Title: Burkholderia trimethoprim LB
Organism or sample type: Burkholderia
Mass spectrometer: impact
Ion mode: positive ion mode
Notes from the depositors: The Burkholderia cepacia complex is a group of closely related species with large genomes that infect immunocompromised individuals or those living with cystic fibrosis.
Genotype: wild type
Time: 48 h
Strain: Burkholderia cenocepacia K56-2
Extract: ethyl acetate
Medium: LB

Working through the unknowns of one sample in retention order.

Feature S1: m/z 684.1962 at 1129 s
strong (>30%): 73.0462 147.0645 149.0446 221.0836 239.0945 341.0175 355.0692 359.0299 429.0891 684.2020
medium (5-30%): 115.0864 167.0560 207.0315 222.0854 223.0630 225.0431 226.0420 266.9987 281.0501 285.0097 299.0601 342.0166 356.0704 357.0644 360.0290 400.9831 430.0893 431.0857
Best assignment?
Fragments with one fitting formula: 167.0560 C6H7N4O2+, 115.0864 C5H11N2O+. No confident formula. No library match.

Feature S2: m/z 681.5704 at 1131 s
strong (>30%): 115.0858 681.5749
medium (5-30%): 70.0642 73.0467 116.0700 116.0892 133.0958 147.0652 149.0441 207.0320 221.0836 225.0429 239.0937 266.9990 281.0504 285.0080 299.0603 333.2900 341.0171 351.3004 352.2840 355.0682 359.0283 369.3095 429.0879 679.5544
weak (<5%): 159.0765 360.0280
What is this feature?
Fragments with one fitting formula: 116.0700 C5H10NO2+, 115.0858 C5H11N2O+. No confident formula. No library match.

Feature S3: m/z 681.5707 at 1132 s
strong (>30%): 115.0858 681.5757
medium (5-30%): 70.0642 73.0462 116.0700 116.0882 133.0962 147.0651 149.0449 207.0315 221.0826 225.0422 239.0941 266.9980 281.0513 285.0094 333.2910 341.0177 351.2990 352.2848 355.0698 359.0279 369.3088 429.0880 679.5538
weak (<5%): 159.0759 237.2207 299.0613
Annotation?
Main product ions: 352.2848 C21H38NO3+, 116.0700 C5H10NO2+, 115.0858 C5H11N2O+, 70.0642 C4H8N+. Tentatively CCCCCCCCCCCCCC(CC(=O)NC(CCCN)C(=O)O)OC(=O)C(O)CCCCCCCCC1CC1CCCCCC or a related isomer (C40H76N2O6, [M+H]+). Likely class: Carboxylic acids and derivatives.
Structure candidates for C40H76N2O6 [M+H]+, most likely first: CCCCCCCCCCCCCC(CC(=O)NC(CCCN)C(=O)O)OC(=O)CC(O)CCCCCCCC1CC1CCCCCC, p=30%; CCCCCCCCCCCCCC(CC(=O)NC(CCCN)C(=O)O)OC(=O)C(O)CCCCCCCCC1CC1CCCCCC, p=27%; other, p=43%

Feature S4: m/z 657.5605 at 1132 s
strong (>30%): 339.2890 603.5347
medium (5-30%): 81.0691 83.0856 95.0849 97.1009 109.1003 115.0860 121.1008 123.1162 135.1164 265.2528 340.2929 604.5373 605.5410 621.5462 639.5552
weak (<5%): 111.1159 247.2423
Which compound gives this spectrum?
Neutral losses: 3 H2O to 603.5347. Fragment formulas: 639.5552 C39H75O6+, 603.5347 C39H71O4+, 339.2890 C21H39O3+, 265.2528 C18H33O+, 97.1009 C7H13+, 95.0849 C7H11+. Tentative composition C39H77O7+.

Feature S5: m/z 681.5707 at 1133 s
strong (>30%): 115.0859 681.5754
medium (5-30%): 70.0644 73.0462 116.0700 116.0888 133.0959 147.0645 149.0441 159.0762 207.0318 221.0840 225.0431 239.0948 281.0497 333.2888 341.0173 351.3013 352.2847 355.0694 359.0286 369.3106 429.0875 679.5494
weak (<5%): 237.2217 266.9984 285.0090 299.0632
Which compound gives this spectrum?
Fragments: 352.2847 C21H38NO3+, 116.0700 C5H10NO2+, 115.0859 C5H11N2O+, 70.0644 C4H8N+. Tentatively CCCCCCCCCCCCCC(CC(=O)NC(CCCN)C(=O)O)OC(=O)C(O)CCCCCCCCC1CC1CCCCCC or a related isomer (C40H76N2O6, [M+H]+).
Structure candidates for C40H76N2O6 [M+H]+, most likely first: CCCCCCCCCCCCCC(CC(=O)NC(CCCN)C(=O)O)OC(=O)CC(O)CCCCCCCC1CC1CCCCCC, p=30%; CCCCCCCCCCCCCC(CC(=O)NC(CCCN)C(=O)O)OC(=O)C(O)CCCCCCCCC1CC1CCCCCC, p=27%; other, p=43%

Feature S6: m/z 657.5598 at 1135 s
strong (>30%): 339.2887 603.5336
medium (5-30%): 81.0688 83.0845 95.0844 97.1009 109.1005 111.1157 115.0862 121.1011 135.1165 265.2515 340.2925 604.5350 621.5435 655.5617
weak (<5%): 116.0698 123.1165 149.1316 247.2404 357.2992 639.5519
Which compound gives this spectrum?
Neutral losses: 3 H2O to 603.5336. Assigned ions: 603.5336 C39H71O4+, 339.2887 C21H39O3+, 265.2515 C18H33O+, 95.0844 C7H11+. Tentative composition C39H77O7+.

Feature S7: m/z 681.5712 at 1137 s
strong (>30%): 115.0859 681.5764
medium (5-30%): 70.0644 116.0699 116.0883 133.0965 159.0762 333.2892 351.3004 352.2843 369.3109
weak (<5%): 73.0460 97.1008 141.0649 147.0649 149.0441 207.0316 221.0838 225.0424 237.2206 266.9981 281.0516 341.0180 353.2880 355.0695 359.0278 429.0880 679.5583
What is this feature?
Tentatively CCCCCCCCCCCCCC(CC(=O)NC(CCCN)C(=O)O)OC(=O)CC(O)CCCCCCCC1CC1CCCCCC or a related isomer (C40H76N2O6, [M+H]+).
Structure candidates for C40H76N2O6 [M+H]+, most likely first: CCCCCCCCCCCCCC(CC(=O)NC(CCCN)C(=O)O)OC(=O)C(O)CCCCCCCCC1CC1CCCCCC, p=30%; CCCCCCCCCCCCCC(CC(=O)NC(CCCN)C(=O)O)OC(=O)CC(O)CCCCCCCC1CC1CCCCCC, p=30%; other, p=40%

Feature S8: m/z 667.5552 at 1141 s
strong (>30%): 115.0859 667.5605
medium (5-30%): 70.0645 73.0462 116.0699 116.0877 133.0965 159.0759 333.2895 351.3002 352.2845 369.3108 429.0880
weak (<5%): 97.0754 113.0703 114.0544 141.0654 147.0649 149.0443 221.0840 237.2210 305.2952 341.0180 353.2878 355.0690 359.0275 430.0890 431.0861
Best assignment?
Main product ions: 352.2845 C21H38NO3+, 116.0699 C5H10NO2+, 115.0859 C5H11N2O+, 70.0645 C4H8N+. C39H75N2O6+; most likely C39H74N2O6 as [M+H]+. No structure assigned. Likely class: Carboxylic acids and derivatives.
Structure candidates for C39H74N2O6 [M+H]+, most likely first: CCCCCCC=CCCCCCCCC(O)CC(=O)OC(CCCCCCCCCCCCC)CC(=O)NC(CCCN)C(=O)O (in silico), p=11%; other, p=89%

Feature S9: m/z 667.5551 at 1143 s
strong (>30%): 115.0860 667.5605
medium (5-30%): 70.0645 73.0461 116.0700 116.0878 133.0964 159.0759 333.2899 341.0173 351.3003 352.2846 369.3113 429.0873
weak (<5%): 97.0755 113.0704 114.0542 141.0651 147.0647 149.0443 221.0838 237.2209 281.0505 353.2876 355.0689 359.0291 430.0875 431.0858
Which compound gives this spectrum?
Peaks explained: 116.0700 C5H10NO2+, 115.0860 C5H11N2O+. C39H75N2O6+; most likely C39H74N2O6 as [M+H]+. No structure assigned. Likely class: Carboxylic acids and derivatives.
Structure candidates for C39H74N2O6 [M+H]+, most likely first: CCCCCCC=CCCCCCCCC(O)CC(=O)OC(CCCCCCCCCCCCC)CC(=O)NC(CCCN)C(=O)O (in silico), p=11%; other, p=89%

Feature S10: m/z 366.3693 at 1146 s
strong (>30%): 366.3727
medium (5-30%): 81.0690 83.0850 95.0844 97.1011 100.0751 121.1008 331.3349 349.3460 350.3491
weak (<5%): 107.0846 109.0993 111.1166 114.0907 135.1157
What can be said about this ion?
Neutral losses: NH3 to 349.3460, H2O + NH3 to 331.3349. Peaks explained: 349.3460 C24H45O+, 121.1008 C9H13+, 97.1011 C7H13+, 95.0844 C7H11+, 83.0850 C6H11+, 81.0690 C6H9+. A weak lead: FA 24:1 amide, C24H47NO, [M+H]+.

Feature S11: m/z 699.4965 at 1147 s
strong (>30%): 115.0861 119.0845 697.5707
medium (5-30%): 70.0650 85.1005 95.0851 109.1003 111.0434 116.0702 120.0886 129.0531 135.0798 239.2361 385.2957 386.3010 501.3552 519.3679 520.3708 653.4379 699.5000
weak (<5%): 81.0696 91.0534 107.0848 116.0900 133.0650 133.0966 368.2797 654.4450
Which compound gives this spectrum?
Fragments with one fitting formula: 116.0702 C5H10NO2+, 115.0861 C5H11N2O+, 109.1003 C8H13+, 95.0851 C7H11+, 70.0650 C4H8N+. No confident formula. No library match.

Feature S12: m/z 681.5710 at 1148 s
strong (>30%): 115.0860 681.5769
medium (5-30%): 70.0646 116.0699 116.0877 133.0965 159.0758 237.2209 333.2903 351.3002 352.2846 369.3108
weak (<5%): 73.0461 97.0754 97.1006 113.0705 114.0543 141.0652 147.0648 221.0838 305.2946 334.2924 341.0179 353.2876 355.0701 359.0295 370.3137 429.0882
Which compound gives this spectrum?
Fragments: 116.0699 C5H10NO2+, 115.0860 C5H11N2O+, 70.0646 C4H8N+. Tentatively CCCCCCCCCCCCCC(CC(=O)NC(CCCN)C(=O)O)OC(=O)CC(O)CCCCCCCC1CC1CCCCCC or a related isomer (C40H76N2O6, [M+H]+). Likely class: Carboxylic acids and derivatives.
Structure candidates for C40H76N2O6 [M+H]+, most likely first: CCCCCCCCCCCCCC(CC(=O)NC(CCCN)C(=O)O)OC(=O)C(O)CCCCCCCCC1CC1CCCCCC, p=30%; CCCCCCCCCCCCCC(CC(=O)NC(CCCN)C(=O)O)OC(=O)CC(O)CCCCCCCC1CC1CCCCCC, p=30%; other, p=40%

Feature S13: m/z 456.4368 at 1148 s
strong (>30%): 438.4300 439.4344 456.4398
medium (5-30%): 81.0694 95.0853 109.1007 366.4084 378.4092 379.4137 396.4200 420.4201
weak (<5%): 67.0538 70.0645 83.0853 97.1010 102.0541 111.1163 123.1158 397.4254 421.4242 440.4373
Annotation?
Neutral losses: H2O to 438.4300, C2H4O2 to 396.4200. Assigned ions: 438.4300 C28H56NO2+, 378.4092 C26H52N+. Probably Cer 28:0;O2, C28H57NO3, as [M+H]+.

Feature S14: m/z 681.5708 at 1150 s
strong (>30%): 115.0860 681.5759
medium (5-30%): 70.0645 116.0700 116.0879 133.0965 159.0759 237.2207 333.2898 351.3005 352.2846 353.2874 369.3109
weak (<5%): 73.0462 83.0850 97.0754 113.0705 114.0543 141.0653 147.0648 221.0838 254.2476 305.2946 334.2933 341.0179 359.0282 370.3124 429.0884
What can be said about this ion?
Peaks explained: 116.0700 C5H10NO2+, 115.0860 C5H11N2O+. Tentatively CCCCCCCCCCCCCC(CC(=O)NC(CCCN)C(=O)O)OC(=O)CC(O)CCCCCCCC1CC1CCCCCC or a related isomer (C40H76N2O6, [M+H]+). Likely class: Carboxylic acids and derivatives.
Structure candidates for C40H76N2O6 [M+H]+, most likely first: CCCCCCCCCCCCCC(CC(=O)NC(CCCN)C(=O)O)OC(=O)C(O)CCCCCCCCC1CC1CCCCCC, p=30%; CCCCCCCCCCCCCC(CC(=O)NC(CCCN)C(=O)O)OC(=O)CC(O)CCCCCCCC1CC1CCCCCC, p=30%; other, p=40%

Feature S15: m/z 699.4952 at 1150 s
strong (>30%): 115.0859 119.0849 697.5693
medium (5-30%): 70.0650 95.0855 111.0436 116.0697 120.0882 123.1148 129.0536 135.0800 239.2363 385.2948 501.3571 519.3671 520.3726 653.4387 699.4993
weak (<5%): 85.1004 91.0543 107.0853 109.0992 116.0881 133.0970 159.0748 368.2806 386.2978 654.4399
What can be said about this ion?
Fragments with one fitting formula: 135.0800 C9H11O+, 119.0849 C9H11+, 116.0697 C5H10NO2+, 115.0859 C5H11N2O+, 95.0855 C7H11+. No confident formula. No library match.

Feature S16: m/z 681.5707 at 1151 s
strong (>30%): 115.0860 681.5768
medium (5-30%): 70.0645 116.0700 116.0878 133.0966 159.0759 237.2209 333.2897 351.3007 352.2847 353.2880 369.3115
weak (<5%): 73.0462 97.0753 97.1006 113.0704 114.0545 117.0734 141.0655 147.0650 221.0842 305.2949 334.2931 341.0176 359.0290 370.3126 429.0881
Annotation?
Fragments: 116.0700 C5H10NO2+, 115.0860 C5H11N2O+, 70.0645 C4H8N+. Tentatively CCCCCCCCCCCCCC(CC(=O)NC(CCCN)C(=O)O)OC(=O)CC(O)CCCCCCCC1CC1CCCCCC or a related isomer (C40H76N2O6, [M+H]+). Likely class: Carboxylic acids and derivatives.
Structure candidates for C40H76N2O6 [M+H]+, most likely first: CCCCCCCCCCCCCC(CC(=O)NC(CCCN)C(=O)O)OC(=O)C(O)CCCCCCCCC1CC1CCCCCC, p=30%; CCCCCCCCCCCCCC(CC(=O)NC(CCCN)C(=O)O)OC(=O)CC(O)CCCCCCCC1CC1CCCCCC, p=30%; other, p=40%

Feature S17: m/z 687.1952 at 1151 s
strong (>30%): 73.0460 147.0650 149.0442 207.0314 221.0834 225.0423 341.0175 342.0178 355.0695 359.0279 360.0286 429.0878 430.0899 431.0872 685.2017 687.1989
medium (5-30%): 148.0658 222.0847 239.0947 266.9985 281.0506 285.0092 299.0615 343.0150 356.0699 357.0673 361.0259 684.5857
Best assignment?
Fragments with one fitting formula: 149.0442 C5H9O5+, 147.0650 C6H11O4+. No confident formula. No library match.

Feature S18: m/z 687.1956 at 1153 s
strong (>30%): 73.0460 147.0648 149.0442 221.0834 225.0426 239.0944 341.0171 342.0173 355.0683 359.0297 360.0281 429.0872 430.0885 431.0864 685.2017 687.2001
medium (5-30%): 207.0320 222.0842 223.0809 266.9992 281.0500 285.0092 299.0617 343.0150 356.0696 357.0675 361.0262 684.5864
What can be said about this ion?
Fragments with one fitting formula: 149.0442 C5H9O5+. No confident formula. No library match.

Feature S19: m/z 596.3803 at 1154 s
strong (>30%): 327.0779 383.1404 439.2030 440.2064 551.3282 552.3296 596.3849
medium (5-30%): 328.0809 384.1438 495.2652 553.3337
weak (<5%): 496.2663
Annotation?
Neutral losses: C2H7N to 551.3282. Formula candidates: C36H55NO4P+ (62% of fragment height). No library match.
